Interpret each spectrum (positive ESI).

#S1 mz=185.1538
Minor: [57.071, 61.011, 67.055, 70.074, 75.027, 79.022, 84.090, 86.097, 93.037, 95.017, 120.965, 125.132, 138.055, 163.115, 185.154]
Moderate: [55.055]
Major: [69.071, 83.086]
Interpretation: C11H21O2+; most likely C11H20O2 as [M+H]+. No structure assigned. (p = 0.87). Observed at 151 s.
Chance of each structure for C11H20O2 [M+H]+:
- 0.05 6E-Nonenyl acetate, CCC=CCCCCCOC(C)=O
- 0.05 3,7-dimethyloct-6-en-1-yl formate, CC(C)=CCCC(C)CCOC=O
- 0.90 none of these
Annotated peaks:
- 55.055: C4H7+
- 57.071: C4H9+
- 69.071: C5H9+
- 83.086: C6H11+
- 185.154: precursor

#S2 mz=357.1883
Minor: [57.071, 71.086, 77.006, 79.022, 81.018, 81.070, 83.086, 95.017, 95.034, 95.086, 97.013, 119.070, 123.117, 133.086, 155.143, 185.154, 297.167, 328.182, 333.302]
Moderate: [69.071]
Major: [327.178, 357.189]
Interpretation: Precursor loses CH2O to 327.178. Small ions: 83.086 C6H11+, 81.070 C6H9+, 69.071 C5H9+. Ranked ion formulas (unconfirmed): C22H29O2S+, score 0.24; C16H30NaO7+, score 0.13. Observed at 152 s.

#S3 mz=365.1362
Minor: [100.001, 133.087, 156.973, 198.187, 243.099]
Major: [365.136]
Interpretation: Composition C20H22NaO5+; not identified further. Observed at 153 s.

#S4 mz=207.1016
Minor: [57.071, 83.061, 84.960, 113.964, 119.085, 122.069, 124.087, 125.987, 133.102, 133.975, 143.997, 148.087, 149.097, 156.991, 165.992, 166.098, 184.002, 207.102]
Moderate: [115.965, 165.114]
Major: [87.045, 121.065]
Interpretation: Tentative composition C12H15O3+. (p = 0.65). Observed at 139 s.
Annotated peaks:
- 87.045: C4H7O2+
- 121.065: C8H9O+ loss of C4H6O2
- 207.102: precursor

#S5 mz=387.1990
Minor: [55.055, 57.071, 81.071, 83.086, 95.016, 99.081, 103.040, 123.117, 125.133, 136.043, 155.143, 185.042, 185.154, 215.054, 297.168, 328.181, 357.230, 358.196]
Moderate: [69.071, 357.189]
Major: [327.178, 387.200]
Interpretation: Tentative composition C17H32NaO8+. Observed at 152 s.

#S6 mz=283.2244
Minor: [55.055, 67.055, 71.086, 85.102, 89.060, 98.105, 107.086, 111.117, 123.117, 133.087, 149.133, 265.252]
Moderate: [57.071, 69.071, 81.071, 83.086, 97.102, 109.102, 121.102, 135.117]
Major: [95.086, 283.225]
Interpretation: Small ions: 133.087 C6H13O3+, 89.060 C4H9O2+, 85.102 C6H13+, 83.086 C6H11+, 81.071 C6H9+, 71.086 C5H11+, 69.071 C5H9+, 67.055 C5H7+, 57.071 C4H9+, 55.055 C4H7+. Observed at 157 s.

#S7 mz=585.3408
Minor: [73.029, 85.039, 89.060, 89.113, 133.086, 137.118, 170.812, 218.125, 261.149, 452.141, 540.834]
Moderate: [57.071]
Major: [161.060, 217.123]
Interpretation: Tentative composition C34H49O8+. (p = 0.63). Observed at 151 s.
Chance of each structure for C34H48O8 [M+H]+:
- 0.19 Cc1cc(C=CC(=O)OCCOCCOCCOC(=O)CCc2cc(C)c(O)c(C(C)(C)C)c2)cc(C(C)(C)C)c1O (in silico)
- 0.81 none of these
Annotated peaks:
- 57.071: C4H9+
- 161.060: C10H9O2+
- 217.123: C14H17O2+
- 261.149: C16H21O3+

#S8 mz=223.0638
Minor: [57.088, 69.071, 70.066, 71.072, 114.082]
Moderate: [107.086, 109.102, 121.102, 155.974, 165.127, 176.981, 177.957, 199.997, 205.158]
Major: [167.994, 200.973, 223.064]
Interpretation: Small ions: 107.086 C8H11+, 70.066 C4H8N+, 69.071 C5H9+. Observed at 138 s.

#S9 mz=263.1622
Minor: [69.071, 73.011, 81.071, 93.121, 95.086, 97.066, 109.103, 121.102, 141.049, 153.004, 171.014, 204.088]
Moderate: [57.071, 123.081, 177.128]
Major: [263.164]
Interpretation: Tentative composition C14H24NaO3+. This spectrum alone may not be enough to confirm it. (p = 0.59). Observed at 140 s.
Annotated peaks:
- 57.071: C4H9+
- 69.071: C5H9+
- 81.071: C6H9+
- 95.086: C7H11+
- 97.066: C6H9O+
- 109.103: C8H13+
- 121.102: C9H13+
- 123.081: C8H11O+
- 177.128: C12H17O+ loss of C2H7NaO2
- 263.164: precursor

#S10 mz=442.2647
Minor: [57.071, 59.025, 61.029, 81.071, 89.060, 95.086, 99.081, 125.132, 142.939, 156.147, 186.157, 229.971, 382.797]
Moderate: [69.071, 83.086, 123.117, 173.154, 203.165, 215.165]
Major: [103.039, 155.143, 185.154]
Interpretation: C19H40NO10+; most likely C19H36O10 as [M+NH4]+. No structure assigned. (p = 0.85). Observed at 153 s.
Annotated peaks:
- 61.029: C2H5O2+
- 69.071: C5H9+
- 81.071: C6H9+
- 83.086: C6H11+
- 95.086: C7H11+
- 99.081: C6H11O+
- 103.039: C4H7O3+
- 123.117: C9H15+
- 125.132: C9H17+
- 155.143: C10H19O+
- 173.154: C10H21O2+
- 185.154: C11H21O2+
- 203.165: C11H23O3+
- 215.165: C12H23O3+

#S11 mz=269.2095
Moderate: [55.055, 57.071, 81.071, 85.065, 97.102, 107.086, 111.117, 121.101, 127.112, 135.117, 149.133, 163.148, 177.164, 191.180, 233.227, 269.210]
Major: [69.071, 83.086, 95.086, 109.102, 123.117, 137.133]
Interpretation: Small ions: 163.148 C12H19+, 137.133 C10H17+, 123.117 C9H15+, 121.101 C9H13+, 69.071 C5H9+, 57.071 C4H9+, 55.055 C4H7+. Ranked ion formulas (unconfirmed): C14H30NaO3+, score 0.09. Observed at 154 s.

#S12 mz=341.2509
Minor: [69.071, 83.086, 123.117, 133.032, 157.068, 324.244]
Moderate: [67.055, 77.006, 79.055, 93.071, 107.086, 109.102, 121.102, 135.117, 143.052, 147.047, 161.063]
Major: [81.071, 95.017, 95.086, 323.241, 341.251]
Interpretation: Precursor loses H2O to 323.241. Small ions: 135.117 C10H15+, 123.117 C9H15+, 121.102 C9H13+, 109.102 C8H13+, 107.086 C8H11+, 95.086 C7H11+, 93.071 C7H9+, 83.086 C6H11+, 81.071 C6H9+, 79.055 C6H7+, 69.071 C5H9+, 67.055 C5H7+. Observed at 146 s.

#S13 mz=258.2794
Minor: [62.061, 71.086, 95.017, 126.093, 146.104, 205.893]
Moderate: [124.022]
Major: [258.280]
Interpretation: Tentative composition C16H36NO+. Observed at 144 s.

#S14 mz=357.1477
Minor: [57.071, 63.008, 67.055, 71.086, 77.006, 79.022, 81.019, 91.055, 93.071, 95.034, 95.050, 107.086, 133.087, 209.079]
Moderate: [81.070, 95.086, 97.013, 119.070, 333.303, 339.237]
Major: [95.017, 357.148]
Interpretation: Small ions: 133.087 C6H13O3+, 107.086 C8H11+, 95.086 C7H11+, 95.050 C6H7O+, 93.071 C7H9+, 91.055 C7H7+, 81.070 C6H9+, 71.086 C5H11+, 67.055 C5H7+, 57.071 C4H9+. Observed at 148 s.

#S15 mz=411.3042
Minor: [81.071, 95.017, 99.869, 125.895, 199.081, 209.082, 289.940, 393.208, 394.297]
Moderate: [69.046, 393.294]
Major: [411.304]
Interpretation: Small ions: 81.071 C6H9+, 69.046 C3H5N2+. Observed at 136 s.

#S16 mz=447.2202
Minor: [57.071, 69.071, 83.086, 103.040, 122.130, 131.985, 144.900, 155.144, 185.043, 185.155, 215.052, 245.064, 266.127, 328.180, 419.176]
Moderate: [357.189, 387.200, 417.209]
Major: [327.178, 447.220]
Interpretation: C19H36NaO10+; most likely C19H36O10 as [M+Na]+. No structure assigned. Another ion of the same compound would help confirm this. (p = 0.80). Observed at 153 s.
Annotated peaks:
- 57.071: C4H9+
- 69.071: C5H9+
- 83.086: C6H11+
- 103.040: C4H7O3+
- 155.144: C10H19O+
- 185.043: C6H10NaO5+
- 185.155: C11H21O2+
- 245.064: C8H14NaO7+
- 327.178: C15H28NaO6+
- 357.189: C16H30NaO7+ loss of C3H6O3
- 387.200: C17H32NaO8+ loss of C2H4O2
- 447.220: precursor

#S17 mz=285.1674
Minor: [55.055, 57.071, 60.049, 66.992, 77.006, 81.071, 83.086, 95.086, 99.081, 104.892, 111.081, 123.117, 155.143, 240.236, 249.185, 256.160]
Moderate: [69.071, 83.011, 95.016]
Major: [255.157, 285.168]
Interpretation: Tentative composition C13H26NaO5+. (p = 0.65). Observed at 143 s.
Annotated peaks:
- 55.055: C4H7+
- 57.071: C4H9+
- 69.071: C5H9+
- 81.071: C6H9+
- 83.011: C2H4NaO2+
- 83.086: C6H11+
- 95.086: C7H11+
- 99.081: C6H11O+
- 111.081: C7H11O+
- 123.117: C9H15+
- 155.143: C10H19O+
- 285.168: precursor

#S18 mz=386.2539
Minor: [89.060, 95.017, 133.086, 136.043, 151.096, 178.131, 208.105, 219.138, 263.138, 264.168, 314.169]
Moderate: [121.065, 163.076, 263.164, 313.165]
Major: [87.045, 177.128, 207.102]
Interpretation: [M+NH4]+ of C20H32O6, probably Cc1cc(CCC(=O)OCCOCCOCCO)cc(C(C)(C)C)c1O. Class: Benzene and substituted derivatives. (p = 0.80). Observed at 139 s.
Chance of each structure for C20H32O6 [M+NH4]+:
- 0.80 Cc1cc(CCC(=O)OCCOCCOCCO)cc(C(C)(C)C)c1O
- 0.20 none of these
Annotated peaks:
- 87.045: C4H7O2+
- 121.065: C8H9O+
- 163.076: C10H11O2+
- 177.128: C12H17O+ from *Cc1cc(C)c(O)c(C(C)(C)C)c1
- 207.102: C12H15O3+
- 313.165: C16H25O6+ from *c1cc(CCC(=O)OCCOCCOCCO)cc(C)c1O

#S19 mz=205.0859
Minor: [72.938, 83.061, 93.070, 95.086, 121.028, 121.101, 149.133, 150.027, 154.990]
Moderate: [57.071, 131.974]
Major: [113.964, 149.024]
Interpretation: [M+H-H2O]+ of C12H14O4; probably Monobutyl phthalate, CCCCOC(=O)c1ccccc1C(=O)O or a near isomer. Class: Benzene and substituted derivatives. (p = 0.86). Observed at 155 s.
Chance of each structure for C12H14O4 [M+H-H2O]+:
- 0.37 Monobutyl phthalate, CCCCOC(=O)c1ccccc1C(=O)O
- 0.63 none of these
Annotated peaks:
- 57.071: C4H9+
- 149.024: C8H5O3+ loss of C4H8

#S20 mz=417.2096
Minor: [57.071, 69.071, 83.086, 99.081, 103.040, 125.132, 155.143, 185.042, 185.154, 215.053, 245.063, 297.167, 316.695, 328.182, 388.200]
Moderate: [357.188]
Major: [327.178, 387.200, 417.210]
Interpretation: C18H34NaO9+; most likely C18H34O9 as [M+Na]+. No structure assigned. Another ion of the same compound would help confirm this. (p = 0.80). Observed at 152 s.
Annotated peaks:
- 69.071: C5H9+
- 83.086: C6H11+
- 99.081: C6H11O+
- 103.040: C4H7O3+
- 125.132: C9H17+
- 155.143: C10H19O+
- 185.154: C11H21O2+
- 215.053: C7H12NaO6+
- 327.178: C15H28NaO6+ loss of C3H6O3
- 387.200: C17H32NaO8+ loss of CH2O
- 417.210: precursor

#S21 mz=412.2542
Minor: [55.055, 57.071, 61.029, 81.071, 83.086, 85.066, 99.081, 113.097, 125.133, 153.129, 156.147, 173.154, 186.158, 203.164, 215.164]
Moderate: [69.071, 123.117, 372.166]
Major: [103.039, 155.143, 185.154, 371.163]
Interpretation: C18H38NO9+; most likely C18H34O9 as [M+NH4]+. No structure assigned. (p = 0.85). Observed at 153 s.
Annotated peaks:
- 69.071: C5H9+
- 83.086: C6H11+
- 99.081: C6H11O+
- 103.039: C4H7O3+
- 123.117: C9H15+
- 155.143: C10H19O+
- 173.154: C10H21O2+
- 185.154: C11H21O2+
- 203.164: C11H23O3+
- 215.164: C12H23O3+

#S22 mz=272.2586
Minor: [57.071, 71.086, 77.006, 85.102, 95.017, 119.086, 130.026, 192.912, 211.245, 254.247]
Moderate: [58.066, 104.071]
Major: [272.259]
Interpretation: Tentatively 2-(Dodecyldimethylammonio)acetate, CCCCCCCCCCCC[N+](C)(C)CC(=O)[O-] or a related isomer (C16H33NO2, [M+H]+). Class: Carboxylic acids and derivatives. (p = 0.52). Observed at 142 s.
Chance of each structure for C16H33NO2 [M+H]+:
- 0.52 2-(Dodecyldimethylammonio)acetate, CCCCCCCCCCCC[N+](C)(C)CC(=O)[O-]
- 0.48 none of these
Annotated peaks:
- 57.071: C4H9+
- 58.066: C3H8N+
- 71.086: C5H11+
- 85.102: C6H13+
- 104.071: C4H10NO2+
- 119.086: C9H11+
- 272.259: precursor

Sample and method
MS platform: Q Exactive
Run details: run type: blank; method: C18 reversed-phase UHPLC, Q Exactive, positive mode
Dataset: Lab Serum Samples - No Phree Kit 020520
Tags: mouse, serum
Repository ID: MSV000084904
